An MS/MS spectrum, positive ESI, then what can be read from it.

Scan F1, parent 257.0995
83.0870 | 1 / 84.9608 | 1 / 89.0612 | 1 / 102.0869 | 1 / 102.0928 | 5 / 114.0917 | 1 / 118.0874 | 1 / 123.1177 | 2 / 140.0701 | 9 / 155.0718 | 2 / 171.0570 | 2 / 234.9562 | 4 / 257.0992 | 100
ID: Ion formula C10H18NaO6+; adduct and structure open. This ion alone may not settle the call. RT 1.6 min.

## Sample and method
Organism: Homo sapiens
Instrument: Q Exactive
Study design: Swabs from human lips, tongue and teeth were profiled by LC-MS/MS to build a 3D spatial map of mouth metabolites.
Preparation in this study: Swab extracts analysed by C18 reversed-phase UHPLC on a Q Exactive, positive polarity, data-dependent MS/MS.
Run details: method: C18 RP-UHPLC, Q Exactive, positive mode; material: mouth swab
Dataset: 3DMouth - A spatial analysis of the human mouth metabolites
